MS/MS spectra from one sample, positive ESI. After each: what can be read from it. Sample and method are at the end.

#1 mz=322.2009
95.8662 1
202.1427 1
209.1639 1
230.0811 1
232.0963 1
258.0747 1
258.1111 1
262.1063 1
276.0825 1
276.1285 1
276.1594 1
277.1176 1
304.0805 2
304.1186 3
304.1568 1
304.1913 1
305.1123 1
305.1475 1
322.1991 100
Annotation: Best ion formula, uncertain: C18H28NO4+. Retention time: 125 s.

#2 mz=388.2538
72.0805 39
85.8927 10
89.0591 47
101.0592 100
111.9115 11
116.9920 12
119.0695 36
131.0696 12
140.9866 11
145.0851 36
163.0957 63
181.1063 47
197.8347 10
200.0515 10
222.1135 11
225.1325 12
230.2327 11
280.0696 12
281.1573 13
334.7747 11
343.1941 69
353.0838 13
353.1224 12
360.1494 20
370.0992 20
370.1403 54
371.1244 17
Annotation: Mass differences fit C2H7N to 343.1941. Fragments: 343.1941 C14H31O9+, 163.0957 C7H15O4+, 101.0592 C5H9O2+, 89.0591 C4H9O2+. Best ion formula, uncertain: C16H38NO9+. (p = 0.78). Retention time: 125 s.

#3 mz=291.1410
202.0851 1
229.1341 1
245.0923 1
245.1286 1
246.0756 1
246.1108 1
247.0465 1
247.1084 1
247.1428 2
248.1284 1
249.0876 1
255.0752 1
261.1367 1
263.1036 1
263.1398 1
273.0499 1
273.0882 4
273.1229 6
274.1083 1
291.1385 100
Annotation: The ion is C11H24NaO7+. Another ion of the same compound would help confirm this. Retention time: 129 s.

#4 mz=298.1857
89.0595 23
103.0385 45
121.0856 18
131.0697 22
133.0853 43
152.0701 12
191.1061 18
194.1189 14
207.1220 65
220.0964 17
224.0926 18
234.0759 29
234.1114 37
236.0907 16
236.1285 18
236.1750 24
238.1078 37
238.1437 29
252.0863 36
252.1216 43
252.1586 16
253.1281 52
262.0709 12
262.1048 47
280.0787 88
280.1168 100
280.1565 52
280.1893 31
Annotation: Mass differences fit C2H7N to 253.1281, C3H9NO2 to 207.1220. The ion is C12H28NO7+. A better scan would help confirm this. Retention time: 136 s.

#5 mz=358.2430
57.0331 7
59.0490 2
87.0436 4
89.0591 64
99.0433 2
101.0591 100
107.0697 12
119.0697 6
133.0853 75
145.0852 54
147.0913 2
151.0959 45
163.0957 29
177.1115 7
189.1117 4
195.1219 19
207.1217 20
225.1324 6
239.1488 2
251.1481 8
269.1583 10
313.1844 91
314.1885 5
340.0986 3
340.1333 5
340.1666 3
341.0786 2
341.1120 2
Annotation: Mass differences fit C2H7N to 313.1844. C15H36NO8+; most likely C15H32O8 as [M+NH4]+. No structure assigned. (p = 0.85). Retention time: 140 s.

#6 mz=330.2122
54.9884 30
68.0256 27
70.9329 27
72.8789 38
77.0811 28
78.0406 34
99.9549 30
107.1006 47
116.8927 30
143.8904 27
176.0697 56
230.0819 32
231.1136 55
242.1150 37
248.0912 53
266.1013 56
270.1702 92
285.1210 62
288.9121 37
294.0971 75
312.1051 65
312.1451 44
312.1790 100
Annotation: Best ion formula, uncertain: C13H32NO8+. Another ion of the same compound would help confirm this. Retention time: 141 s.

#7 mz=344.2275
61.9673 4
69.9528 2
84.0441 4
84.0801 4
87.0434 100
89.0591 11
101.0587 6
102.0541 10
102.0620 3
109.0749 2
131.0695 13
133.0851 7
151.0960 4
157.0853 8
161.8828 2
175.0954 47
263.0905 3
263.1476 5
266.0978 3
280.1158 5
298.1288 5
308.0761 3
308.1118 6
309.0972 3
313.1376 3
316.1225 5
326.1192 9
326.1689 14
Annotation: Best ion formula, uncertain: C14H34NO8+. (p = 0.50). Retention time: 143 s.
Structure candidates for C14H30O8 [M+NH4]+, most likely first: 0.30 heptaethylene glycol, OCCOCCOCCOCCOCCOCCOCCO | 0.70 other

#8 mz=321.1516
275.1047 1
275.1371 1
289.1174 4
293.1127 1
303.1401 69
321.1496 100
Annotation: Mass differences fit H2O to 303.1401. Candidate ion formulas, none certain: C18H25O3S+ (63% of fragment height). The first would be C18H24O3S as [M+H]+. Retention time: 144 s.

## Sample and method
Source given for the study: environmental samples
Mass spectrometer: LTQ Orbitrap Elite
Study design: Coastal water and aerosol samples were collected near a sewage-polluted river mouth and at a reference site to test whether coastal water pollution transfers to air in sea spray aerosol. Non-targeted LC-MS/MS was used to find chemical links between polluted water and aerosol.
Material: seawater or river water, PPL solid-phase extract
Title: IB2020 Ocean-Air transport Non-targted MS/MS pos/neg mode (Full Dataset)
